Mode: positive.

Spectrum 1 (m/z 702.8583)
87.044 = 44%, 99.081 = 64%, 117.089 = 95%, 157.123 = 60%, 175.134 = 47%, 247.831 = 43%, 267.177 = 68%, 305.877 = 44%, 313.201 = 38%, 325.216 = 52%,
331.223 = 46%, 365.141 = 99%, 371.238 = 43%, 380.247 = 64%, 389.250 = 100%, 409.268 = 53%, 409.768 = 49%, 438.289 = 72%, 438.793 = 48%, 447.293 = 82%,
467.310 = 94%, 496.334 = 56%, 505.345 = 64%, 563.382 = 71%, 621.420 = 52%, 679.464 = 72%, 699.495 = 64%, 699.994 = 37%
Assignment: Probably not a sample metabolite as such: salt cluster ion, C10H6O16F6Na9+. This scan alone may not settle the call. Confidence 0.64. It comes off at 633 s.

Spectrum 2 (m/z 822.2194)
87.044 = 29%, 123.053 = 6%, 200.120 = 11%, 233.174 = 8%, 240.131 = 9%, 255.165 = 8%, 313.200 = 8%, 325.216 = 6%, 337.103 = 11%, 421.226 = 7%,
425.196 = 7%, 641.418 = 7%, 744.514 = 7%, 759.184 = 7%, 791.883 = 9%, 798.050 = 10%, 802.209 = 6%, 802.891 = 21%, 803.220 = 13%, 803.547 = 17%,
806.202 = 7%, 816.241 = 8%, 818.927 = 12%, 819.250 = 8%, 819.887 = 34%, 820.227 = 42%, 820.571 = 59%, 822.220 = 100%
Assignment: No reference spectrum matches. No confident formula. Precursor loses HF to 802.209. Low-mass fragments fit 87.044 C4H7O2+. It comes off at 634 s.

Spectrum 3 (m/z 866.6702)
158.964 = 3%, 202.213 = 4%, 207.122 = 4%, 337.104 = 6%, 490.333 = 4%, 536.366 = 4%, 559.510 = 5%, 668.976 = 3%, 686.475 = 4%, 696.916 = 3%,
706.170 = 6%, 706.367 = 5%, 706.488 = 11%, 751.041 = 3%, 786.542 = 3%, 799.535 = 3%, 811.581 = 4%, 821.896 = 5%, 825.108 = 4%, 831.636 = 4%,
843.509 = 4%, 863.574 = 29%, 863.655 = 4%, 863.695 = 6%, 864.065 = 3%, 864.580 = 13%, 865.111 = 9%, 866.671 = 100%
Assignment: Ion formula probably C48H93NNaO10+. Another ion of the same compound would help confirm this. It comes off at 635 s.

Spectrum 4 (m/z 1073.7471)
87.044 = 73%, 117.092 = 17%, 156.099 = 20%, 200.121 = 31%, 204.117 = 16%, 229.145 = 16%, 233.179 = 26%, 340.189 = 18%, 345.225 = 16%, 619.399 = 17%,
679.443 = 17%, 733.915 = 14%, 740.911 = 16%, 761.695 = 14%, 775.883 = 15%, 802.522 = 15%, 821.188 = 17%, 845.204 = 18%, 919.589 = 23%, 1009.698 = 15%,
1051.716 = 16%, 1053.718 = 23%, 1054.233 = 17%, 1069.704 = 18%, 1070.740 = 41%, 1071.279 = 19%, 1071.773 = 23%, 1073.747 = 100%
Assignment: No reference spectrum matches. No confident formula. Low-mass fragments fit 87.044 C4H7O2+. It comes off at 640 s.

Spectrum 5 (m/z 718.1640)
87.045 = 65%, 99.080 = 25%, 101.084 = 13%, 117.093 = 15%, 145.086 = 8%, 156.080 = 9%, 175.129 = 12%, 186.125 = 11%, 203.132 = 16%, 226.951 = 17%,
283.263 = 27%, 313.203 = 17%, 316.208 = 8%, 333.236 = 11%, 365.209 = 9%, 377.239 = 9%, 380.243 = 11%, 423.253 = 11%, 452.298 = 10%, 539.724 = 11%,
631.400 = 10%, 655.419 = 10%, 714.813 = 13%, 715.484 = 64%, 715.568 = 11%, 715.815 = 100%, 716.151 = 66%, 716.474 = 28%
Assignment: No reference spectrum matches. No confident formula. Low-mass fragments fit 156.080 C11H10N+, 87.045 C4H7O2+. It comes off at 642 s.

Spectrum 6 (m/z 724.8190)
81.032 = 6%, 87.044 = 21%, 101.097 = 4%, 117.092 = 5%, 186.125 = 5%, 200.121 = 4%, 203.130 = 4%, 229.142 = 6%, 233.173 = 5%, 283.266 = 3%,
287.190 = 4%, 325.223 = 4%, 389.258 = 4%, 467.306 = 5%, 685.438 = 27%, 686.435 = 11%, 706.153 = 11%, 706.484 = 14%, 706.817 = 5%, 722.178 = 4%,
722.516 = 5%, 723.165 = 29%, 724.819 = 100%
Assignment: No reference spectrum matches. No confident formula. Low-mass fragments fit 101.097 C6H13O+, 87.044 C4H7O2+. It comes off at 643 s.

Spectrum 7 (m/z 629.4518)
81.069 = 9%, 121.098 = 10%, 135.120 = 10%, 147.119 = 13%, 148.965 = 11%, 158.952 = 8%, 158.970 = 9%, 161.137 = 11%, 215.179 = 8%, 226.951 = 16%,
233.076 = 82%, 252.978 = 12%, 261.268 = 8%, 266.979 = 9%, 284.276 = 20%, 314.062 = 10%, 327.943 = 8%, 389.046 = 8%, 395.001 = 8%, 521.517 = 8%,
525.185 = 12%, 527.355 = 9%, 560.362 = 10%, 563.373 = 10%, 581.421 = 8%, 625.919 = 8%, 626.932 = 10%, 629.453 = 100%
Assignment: Ion formula probably C37H61N2O6+. It comes off at 645 s.

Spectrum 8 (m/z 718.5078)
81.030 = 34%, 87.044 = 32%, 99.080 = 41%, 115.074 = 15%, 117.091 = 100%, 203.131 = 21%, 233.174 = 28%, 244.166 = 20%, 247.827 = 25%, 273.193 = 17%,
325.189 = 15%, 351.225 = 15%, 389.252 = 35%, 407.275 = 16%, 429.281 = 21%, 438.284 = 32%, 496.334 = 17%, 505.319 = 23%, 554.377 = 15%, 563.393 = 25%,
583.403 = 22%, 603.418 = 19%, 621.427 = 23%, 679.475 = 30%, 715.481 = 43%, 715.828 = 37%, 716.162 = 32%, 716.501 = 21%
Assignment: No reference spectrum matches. No confident formula. Low-mass fragments fit 117.091 C6H13O2+, 87.044 C4H7O2+. It comes off at 647 s.

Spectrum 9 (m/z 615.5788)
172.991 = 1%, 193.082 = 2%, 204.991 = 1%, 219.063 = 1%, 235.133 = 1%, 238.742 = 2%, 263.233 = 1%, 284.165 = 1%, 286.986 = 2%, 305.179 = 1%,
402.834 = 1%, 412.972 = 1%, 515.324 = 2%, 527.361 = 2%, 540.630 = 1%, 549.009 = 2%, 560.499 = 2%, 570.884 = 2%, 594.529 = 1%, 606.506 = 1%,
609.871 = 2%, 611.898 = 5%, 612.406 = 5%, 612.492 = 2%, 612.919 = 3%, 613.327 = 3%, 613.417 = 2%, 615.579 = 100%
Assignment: Ion formula probably C38H76N2NaO2+. Another ion of the same compound would help confirm this. It comes off at 648 s.

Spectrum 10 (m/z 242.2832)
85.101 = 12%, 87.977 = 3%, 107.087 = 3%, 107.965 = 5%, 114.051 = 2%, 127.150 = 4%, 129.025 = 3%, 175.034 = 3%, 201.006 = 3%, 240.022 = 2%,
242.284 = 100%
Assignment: Ion formula probably C16H36N+. It comes off at 651 s.

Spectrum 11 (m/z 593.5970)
156.188 = 4%, 191.037 = 3%, 203.075 = 3%, 226.952 = 3%, 231.057 = 3%, 302.825 = 4%, 309.330 = 16%, 310.270 = 7%, 310.311 = 100% C20H40NO+, 311.310 = 23%,
312.894 = 3%, 327.337 = 20% C20H43N2O+, 328.335 = 10%, 337.120 = 6%, 338.345 = 3%, 358.145 = 3%, 365.145 = 5%, 426.007 = 3%, 459.175 = 3%, 496.160 = 4%,
533.249 = 3%, 590.079 = 3%, 590.386 = 3%, 590.456 = 5%, 591.311 = 4%, 591.413 = 7%, 591.575 = 4%, 593.594 = 72% C38H77N2O2+ precursor
Assignment: Tentatively CCCCCCCCCCCCCCCCCC(=O)NCCNC(=O)CCCCCCCCCCCCCCCCC or a related isomer (C38H76N2O2, [M+H]+). This scan alone may not settle the call. Confidence 0.62. It comes off at 651 s.
Candidates for C38H76N2O2 [M+H]+, with the chance of each: CCCCCCCCCCCCCCCCCC(=O)NCCNC(=O)CCCCCCCCCCCCCCCCC (62%); CC(C)CCCCCCCCCCCCCCC(=O)NCCNC(=O)CCCCCCCCCCCCCCC(C)C (7%); other (31%)

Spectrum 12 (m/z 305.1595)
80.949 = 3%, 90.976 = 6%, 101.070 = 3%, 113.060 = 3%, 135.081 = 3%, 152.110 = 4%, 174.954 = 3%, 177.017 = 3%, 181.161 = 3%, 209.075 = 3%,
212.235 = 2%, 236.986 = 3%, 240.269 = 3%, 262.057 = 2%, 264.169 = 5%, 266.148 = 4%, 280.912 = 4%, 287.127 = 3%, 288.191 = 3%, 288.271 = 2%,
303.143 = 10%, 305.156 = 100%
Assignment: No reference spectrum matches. No confident formula. Low-mass fragments fit 113.060 C6H9O2+, 101.070 C4H9N2O+. It comes off at 655 s.

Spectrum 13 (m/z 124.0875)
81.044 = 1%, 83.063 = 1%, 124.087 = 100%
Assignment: Ion formula probably C6H10N3+. This scan alone may not settle the call. It comes off at 659 s.

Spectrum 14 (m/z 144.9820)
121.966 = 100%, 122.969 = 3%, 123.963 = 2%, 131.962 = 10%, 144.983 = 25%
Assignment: Likely inorganic or metal-containing ion. Confidence 0.80. It comes off at 662 s.

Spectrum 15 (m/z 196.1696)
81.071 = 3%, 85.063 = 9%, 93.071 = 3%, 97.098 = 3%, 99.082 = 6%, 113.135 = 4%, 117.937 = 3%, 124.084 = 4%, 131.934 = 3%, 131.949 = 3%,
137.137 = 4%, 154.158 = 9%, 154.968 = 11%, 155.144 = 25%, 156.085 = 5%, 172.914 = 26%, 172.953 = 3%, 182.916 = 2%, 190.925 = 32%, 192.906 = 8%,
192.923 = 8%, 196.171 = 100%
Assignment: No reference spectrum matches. No confident formula. Precursor loses C2H2O to 154.158. Low-mass fragments fit 154.158 C10H20N+. It comes off at 663 s.

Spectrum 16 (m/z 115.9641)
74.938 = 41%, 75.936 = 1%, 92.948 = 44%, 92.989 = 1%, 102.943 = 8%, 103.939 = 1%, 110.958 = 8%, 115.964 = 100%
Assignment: Likely inorganic or metal-containing ion. Confidence 0.80. It comes off at 664 s.

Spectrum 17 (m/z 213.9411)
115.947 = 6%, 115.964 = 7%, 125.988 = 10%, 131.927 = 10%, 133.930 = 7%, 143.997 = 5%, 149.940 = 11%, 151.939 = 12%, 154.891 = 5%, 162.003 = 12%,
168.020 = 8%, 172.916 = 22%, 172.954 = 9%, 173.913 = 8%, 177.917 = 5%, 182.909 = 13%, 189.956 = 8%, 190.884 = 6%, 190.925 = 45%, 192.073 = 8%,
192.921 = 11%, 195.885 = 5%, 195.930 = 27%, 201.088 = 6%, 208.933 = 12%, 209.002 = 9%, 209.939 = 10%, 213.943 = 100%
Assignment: Likely inorganic or metal-containing ion. Confidence 0.65. It comes off at 664 s.

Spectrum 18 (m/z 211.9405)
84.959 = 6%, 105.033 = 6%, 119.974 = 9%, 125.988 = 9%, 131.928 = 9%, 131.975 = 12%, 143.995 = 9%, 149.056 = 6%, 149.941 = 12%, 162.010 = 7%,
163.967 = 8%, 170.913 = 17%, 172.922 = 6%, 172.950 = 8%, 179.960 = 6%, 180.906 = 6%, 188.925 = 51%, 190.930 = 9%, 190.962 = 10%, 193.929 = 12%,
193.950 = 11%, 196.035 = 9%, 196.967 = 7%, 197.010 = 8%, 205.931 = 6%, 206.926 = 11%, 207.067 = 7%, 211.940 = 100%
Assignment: Likely inorganic or metal-containing ion. Confidence 0.65. It comes off at 667 s.

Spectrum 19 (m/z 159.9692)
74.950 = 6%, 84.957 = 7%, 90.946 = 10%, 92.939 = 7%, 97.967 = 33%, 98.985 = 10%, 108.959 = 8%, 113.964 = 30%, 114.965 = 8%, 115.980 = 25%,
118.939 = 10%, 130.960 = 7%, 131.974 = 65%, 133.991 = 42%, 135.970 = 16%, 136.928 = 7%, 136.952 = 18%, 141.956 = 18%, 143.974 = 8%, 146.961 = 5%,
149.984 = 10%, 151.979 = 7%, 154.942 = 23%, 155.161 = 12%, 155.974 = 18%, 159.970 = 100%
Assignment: Likely inorganic or metal-containing ion. Confidence 0.80. It comes off at 668 s.

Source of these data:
Organism: Homo sapiens
Mass spectrometer: maXis
Material: feces
Data set: Danone fermentation study
